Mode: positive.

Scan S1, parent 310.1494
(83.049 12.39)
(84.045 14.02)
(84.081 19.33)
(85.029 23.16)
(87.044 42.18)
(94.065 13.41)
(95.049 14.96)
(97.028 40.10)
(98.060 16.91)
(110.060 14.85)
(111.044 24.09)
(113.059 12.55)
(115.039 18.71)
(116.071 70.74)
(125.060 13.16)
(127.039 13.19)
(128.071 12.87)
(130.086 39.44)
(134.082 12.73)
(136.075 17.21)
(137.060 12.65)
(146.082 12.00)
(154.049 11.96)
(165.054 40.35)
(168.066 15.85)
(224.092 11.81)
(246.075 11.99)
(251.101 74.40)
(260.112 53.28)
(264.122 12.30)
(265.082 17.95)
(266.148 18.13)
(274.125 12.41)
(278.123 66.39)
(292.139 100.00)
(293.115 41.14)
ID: C12H24NO8+; most likely C12H23NO8 as [M+H]+. No structure assigned. Estimated probability 0.90. Observed at 52 s.
Peaks: 292.139: C12H22NO7+ (loss of H2O); 278.123: C11H20NO7+ (loss of CH4O); 224.092: C11H14NO4+ (loss of CH10O4); 168.066: C8H10NO3+; 165.054: C9H9O3+; 146.082: C6H12NO3+; 137.060: C8H9O2+; 136.075: C8H10NO+; 134.082: C5H12NO3+; 130.086: C6H12NO2+; 128.071: C6H10NO2+; 127.039: C6H7O3+; 125.060: C7H9O2+; 116.071: C5H10NO2+; 115.039: C5H7O3+; 113.059: C6H9O2+; 111.044: C6H7O2+; 110.060: C6H8NO+; 98.060: C5H8NO+; 97.028: C5H5O2+; 95.049: C6H7O+; 94.065: C6H8N+; 87.044: C4H7O2+; 85.029: C4H5O2+; 84.081: C5H10N+; 84.045: C4H6NO+; 83.049: C5H7O+

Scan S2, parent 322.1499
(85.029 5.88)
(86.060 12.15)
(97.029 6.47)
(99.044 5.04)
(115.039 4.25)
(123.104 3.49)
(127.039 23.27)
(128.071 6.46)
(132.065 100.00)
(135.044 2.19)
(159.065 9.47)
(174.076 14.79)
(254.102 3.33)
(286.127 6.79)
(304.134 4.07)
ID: C13H24NO8+; most likely C13H23NO8 as [M+H]+. No structure assigned. A better scan would help confirm this. Estimated probability 0.73. Observed at 53 s.
Peaks: 174.076: C7H12NO4+; 159.065: C7H11O4+; 132.065: C5H10NO3+; 128.071: C6H10NO2+; 127.039: C6H7O3+; 115.039: C5H7O3+; 99.044: C5H7O2+; 97.029: C5H5O2+; 86.060: C4H8NO+; 85.029: C4H5O2+

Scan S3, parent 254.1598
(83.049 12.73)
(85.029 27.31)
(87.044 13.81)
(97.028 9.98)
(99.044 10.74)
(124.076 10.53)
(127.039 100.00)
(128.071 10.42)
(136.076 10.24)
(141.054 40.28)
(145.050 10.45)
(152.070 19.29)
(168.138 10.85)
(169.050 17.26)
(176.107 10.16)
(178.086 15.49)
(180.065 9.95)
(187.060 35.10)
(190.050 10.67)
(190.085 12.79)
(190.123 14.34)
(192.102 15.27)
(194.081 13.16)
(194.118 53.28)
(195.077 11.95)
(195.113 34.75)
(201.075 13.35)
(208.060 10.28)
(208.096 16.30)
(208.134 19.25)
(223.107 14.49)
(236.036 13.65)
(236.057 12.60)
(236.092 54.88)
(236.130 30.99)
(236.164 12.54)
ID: Ion formula probably C10H24NO6+. This ion alone may not settle the call. Observed at 55 s.

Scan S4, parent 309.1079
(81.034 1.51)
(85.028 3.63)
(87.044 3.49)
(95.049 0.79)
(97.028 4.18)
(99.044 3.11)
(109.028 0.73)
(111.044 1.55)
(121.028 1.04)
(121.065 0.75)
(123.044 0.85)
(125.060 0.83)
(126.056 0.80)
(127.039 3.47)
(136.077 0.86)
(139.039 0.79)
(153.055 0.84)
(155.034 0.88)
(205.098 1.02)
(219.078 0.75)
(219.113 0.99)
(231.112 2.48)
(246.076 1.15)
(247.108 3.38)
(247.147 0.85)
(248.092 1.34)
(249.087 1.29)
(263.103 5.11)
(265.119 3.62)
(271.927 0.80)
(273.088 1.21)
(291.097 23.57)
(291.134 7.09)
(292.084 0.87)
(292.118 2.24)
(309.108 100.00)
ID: C14H17N2O6+; most likely C14H16N2O6 as [M+H]+. No structure assigned. Estimated probability 0.87. Observed at 55 s.
Peaks: 309.108: precursor; 291.097: C14H15N2O5+ (loss of H2O); 273.088: C14H13N2O4+ (loss of 2 H2O); 265.119: C13H17N2O4+ (loss of CO2); 263.103: C13H15N2O4+ (loss of CH2O2); 249.087: C12H13N2O4+ (loss of C2H4O2); 248.092: C13H14NO4+ (loss of CH3NO2); 247.108: C13H15N2O3+ (loss of CH2O3); 246.076: C13H12NO4+ (loss of CH5NO2); 231.112: C13H15N2O2+ (loss of CH2O4); 219.113: C12H15N2O2+ (loss of C2H2O4); 205.098: C11H13N2O2+; 127.039: C6H7O3+; 121.028: C7H5O2+; 111.044: C6H7O2+; 99.044: C5H7O2+; 97.028: C5H5O2+; 87.044: C4H7O2+; 85.028: C4H5O2+; 81.034: C5H5O+
Ranked candidates for C14H16N2O6 [M+H]+: Indicaxanthin, O=C([O-])C1=CC(=CC=[N+]2CCCC2C(=O)O)CC(C(=O)O)N1 0.33; something else 0.67

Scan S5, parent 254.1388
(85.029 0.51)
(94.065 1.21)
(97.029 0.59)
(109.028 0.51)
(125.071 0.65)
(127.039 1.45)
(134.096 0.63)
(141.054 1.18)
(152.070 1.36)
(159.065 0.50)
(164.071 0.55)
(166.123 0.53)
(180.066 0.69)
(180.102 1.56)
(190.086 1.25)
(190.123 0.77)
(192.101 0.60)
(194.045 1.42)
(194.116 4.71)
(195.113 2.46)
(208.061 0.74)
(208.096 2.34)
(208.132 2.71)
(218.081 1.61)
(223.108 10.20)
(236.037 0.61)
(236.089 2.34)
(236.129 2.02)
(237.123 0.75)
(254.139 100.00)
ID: Ion formula probably C13H20NO4+. A better scan would help confirm this. Observed at 57 s.

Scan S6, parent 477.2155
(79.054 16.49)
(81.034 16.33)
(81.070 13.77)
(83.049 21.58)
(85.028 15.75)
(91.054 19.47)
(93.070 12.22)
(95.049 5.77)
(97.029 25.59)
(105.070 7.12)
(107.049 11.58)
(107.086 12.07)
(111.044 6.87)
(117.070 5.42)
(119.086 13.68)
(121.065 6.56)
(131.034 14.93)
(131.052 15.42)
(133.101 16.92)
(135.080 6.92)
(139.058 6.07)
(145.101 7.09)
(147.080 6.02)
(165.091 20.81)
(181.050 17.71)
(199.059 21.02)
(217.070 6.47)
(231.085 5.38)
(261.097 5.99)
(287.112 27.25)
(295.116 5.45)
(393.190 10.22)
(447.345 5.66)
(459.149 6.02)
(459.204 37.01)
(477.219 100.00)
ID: Losses from the precursor: H2O to 459.204. By mass alone: 145.101 C11H13+, 135.080 C9H11O+, 133.101 C10H13+, 131.034 C5H7O4+, 121.065 C8H9O+, 119.086 C9H11+, 117.070 C9H9+, 111.044 C6H7O2+, 107.086 C8H11+, 107.049 C7H7O+, 105.070 C8H9+, 97.029 C5H5O2+, 95.049 C6H7O+, 93.070 C7H9+, 91.054 C7H7+, 85.028 C4H5O2+, 83.049 C5H7O+, 81.070 C6H9+, 81.034 C5H5O+, 79.054 C6H7+. Candidate ion formulas, none certain: C22H37O9S+ 0.29. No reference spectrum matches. Observed at 58 s.

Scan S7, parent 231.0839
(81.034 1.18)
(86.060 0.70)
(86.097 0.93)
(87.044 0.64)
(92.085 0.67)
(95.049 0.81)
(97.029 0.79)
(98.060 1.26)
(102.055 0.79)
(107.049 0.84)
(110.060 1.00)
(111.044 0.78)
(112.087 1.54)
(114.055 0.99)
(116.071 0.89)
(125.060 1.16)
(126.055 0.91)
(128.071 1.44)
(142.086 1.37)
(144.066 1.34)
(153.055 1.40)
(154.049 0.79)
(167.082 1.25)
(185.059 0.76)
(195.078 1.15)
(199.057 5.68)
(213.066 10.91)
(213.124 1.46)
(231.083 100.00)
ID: C8H16NaO6+; most likely C8H16O6 as [M+Na]+. No structure assigned. Observed at 59 s.

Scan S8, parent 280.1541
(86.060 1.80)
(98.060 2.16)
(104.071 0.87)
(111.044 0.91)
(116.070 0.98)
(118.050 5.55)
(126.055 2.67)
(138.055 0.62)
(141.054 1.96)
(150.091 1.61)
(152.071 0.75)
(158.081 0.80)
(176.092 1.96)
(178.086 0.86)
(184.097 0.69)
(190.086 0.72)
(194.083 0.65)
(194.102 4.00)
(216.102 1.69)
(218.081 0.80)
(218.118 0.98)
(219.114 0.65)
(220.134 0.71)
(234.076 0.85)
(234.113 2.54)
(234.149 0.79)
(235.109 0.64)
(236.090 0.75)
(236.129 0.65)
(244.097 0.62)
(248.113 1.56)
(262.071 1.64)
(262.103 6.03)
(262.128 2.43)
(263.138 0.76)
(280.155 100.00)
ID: Ion formula probably C15H22NO4+. Estimated probability 0.88. Observed at 60 s.
Peaks: 280.155: precursor; 236.129: C13H18NO3+ (loss of C2H4O); 234.149: C14H20NO2+ (loss of CH2O2); 234.113: C13H16NO3+ (loss of C2H6O); 220.134: C13H18NO2+ (loss of C2H4O2); 218.118: C13H16NO2+ (loss of C2H6O2); 218.081: C12H12NO3+ (loss of C3H10O); 216.102: C13H14NO2+ (loss of C2H8O2); 190.086: C11H12NO2+ (loss of C4H10O2); 184.097: C9H14NO3+ (loss of C6H8O); 178.086: C10H12NO2+; 176.092: C7H14NO4+; 158.081: C7H12NO3+; 152.071: C8H10NO2+; 150.091: C9H12NO+; 141.054: C7H9O3+; 138.055: C7H8NO2+; 126.055: C6H8NO2+; 118.050: C4H8NO3+; 116.070: C5H10NO2+; 111.044: C6H7O2+; 104.071: C4H10NO2+; 98.060: C5H8NO+; 86.060: C4H8NO+

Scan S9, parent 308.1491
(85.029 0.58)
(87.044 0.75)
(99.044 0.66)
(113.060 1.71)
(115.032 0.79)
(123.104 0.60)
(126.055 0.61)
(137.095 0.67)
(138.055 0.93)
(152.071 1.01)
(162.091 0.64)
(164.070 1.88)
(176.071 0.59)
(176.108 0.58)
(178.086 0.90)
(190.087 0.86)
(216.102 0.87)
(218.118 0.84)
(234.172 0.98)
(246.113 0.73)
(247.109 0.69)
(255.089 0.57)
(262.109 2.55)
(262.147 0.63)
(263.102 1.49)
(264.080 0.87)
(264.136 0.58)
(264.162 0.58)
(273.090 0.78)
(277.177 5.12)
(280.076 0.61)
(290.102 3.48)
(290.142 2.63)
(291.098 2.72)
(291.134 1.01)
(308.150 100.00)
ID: Ion formula probably C16H22NO5+. A better scan would help confirm this. Observed at 62 s.

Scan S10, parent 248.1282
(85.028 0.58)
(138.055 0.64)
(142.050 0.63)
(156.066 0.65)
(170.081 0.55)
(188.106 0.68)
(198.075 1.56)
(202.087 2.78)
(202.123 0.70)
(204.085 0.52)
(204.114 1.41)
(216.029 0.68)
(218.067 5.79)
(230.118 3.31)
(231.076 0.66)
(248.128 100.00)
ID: Ion formula probably C14H18NO3+. Estimated probability 0.81. Observed at 63 s.
Peaks: 248.128: precursor; 230.118: C14H16NO2+ (loss of H2O); 204.114: C13H16O2+•; 202.123: C13H16NO+ (loss of CH2O2); 202.087: C12H12NO2+ (loss of C2H6O); 188.106: C12H14NO+ (loss of C2H4O2); 170.081: C8H12NO3+ (loss of C6H6); 156.066: C7H10NO3+ (loss of C7H8); 142.050: C6H8NO3+; 138.055: C7H8NO2+; 85.028: C4H5O2+

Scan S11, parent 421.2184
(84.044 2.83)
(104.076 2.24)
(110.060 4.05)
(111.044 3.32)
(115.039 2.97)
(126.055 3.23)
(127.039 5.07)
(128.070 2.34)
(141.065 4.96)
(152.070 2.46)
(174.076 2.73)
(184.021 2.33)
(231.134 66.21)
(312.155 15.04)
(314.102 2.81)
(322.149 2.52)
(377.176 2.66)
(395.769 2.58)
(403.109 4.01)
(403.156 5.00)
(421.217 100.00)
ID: By mass alone: 141.065 C6H9N2O2+, 127.039 C6H7O3+, 111.044 C6H7O2+, 110.060 C6H8NO+. Candidate ion formulas, none certain: C18H33N2O9+ 0.16. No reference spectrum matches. Observed at 64 s.

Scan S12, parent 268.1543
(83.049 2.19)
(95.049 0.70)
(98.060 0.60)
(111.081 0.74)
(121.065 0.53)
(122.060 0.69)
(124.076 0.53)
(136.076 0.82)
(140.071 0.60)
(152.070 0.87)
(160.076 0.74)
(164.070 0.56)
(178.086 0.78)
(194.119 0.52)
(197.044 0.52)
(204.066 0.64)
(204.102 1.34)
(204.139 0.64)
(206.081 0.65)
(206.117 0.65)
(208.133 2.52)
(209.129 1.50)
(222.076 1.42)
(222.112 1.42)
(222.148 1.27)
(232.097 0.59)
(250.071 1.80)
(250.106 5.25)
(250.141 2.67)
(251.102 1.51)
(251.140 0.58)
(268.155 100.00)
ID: The ion is C14H22NO4+. Estimated probability 0.94. Observed at 65 s.
Peaks: 268.155: precursor; 222.148: C13H20NO2+ (loss of CH2O2); 222.112: C12H16NO3+ (loss of C2H6O); 208.133: C12H18NO2+ (loss of C2H4O2); 206.117: C12H16NO2+ (loss of C2H6O2); 206.081: C11H12NO3+ (loss of C3H10O); 204.139: C13H18NO+ (loss of CH2O2 + H2O); 204.102: C12H14NO2+ (loss of C2H8O2); 178.086: C10H12NO2+ (loss of C4H10O2); 164.070: C9H10NO2+; 152.070: C8H10NO2+; 140.071: C7H10NO2+; 136.076: C8H10NO+; 124.076: C7H10NO+; 122.060: C7H8NO+; 121.065: C8H9O+; 111.081: C7H11O+; 98.060: C5H8NO+; 95.049: C6H7O+; 83.049: C5H7O+

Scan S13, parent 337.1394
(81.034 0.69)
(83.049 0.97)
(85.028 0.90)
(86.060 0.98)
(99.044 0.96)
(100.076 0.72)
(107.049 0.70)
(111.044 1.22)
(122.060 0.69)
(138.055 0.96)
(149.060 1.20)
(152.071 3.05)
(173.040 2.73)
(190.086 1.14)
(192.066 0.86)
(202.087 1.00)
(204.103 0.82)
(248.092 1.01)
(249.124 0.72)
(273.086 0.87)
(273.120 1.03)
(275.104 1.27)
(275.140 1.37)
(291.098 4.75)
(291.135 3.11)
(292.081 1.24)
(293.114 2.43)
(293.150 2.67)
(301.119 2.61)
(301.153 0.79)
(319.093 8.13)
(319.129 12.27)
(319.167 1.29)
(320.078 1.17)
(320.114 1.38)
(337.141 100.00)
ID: C16H21N2O6+; most likely C16H20N2O6 as [M+H]+. No structure assigned. Estimated probability 0.82. Observed at 67 s.
Peaks: 337.141: precursor; 319.129: C16H19N2O5+ (loss of H2O); 293.150: C15H21N2O4+ (loss of CO2); 293.114: C14H17N2O5+ (loss of C2H4O); 292.081: C14H14NO6+ (loss of C2H7N); 291.135: C15H19N2O4+ (loss of CH2O2); 291.098: C14H15N2O5+ (loss of C2H6O); 275.140: C15H19N2O3+ (loss of CH2O3); 275.104: C14H15N2O4+ (loss of C2H6O2); 273.086: C14H13N2O4+ (loss of C2H8O2); 249.124: C13H17N2O3+ (loss of C3H4O3); 248.092: C13H14NO4+ (loss of C3H7NO2); 202.087: C12H12NO2+; 192.066: C10H10NO3+; 190.086: C11H12NO2+; 152.071: C8H10NO2+; 149.060: C9H9O2+; 138.055: C7H8NO2+; 122.060: C7H8NO+; 111.044: C6H7O2+; 107.049: C7H7O+; 100.076: C5H10NO+; 99.044: C5H7O2+; 86.060: C4H8NO+; 85.028: C4H5O2+; 83.049: C5H7O+; 81.034: C5H5O+

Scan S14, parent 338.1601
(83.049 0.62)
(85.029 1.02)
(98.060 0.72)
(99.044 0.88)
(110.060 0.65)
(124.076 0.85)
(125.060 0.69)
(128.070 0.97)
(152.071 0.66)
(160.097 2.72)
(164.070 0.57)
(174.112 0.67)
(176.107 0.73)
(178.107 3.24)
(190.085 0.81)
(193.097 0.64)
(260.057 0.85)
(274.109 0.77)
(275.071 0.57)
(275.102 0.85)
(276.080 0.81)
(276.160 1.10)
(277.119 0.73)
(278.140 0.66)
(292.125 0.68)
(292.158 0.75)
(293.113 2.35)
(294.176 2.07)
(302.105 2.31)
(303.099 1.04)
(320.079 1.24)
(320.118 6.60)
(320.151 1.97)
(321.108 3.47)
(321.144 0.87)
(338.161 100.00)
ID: The ion is C17H24NO6+. A better scan would help confirm this. Observed at 68 s.

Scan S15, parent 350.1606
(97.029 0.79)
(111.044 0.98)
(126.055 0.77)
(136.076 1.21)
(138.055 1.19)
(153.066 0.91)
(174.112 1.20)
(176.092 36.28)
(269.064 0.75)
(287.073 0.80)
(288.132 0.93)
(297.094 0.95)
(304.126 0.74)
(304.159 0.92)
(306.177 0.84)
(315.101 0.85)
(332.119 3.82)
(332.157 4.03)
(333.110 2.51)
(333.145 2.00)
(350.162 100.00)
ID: Candidate ion formulas, none certain: C18H24NO6+ 0.43. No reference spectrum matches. Observed at 73 s.

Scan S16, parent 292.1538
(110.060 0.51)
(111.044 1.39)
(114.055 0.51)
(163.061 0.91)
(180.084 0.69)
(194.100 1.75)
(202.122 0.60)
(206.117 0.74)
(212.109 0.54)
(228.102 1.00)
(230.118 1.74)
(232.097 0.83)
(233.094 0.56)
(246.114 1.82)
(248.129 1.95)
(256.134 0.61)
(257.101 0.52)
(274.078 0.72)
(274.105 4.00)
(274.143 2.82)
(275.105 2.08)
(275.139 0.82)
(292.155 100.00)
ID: The ion is C16H22NO4+. A better scan would help confirm this. Observed at 75 s.

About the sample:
Source given for the study: environmental samples
Instrument: Q Exactive
Material: dissolved organic matter from seawater (PPL extract)
Method: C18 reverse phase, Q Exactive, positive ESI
Extract: solid phase extraction (PPL), methanol
Title: Lab ETNP 2017 and 2018
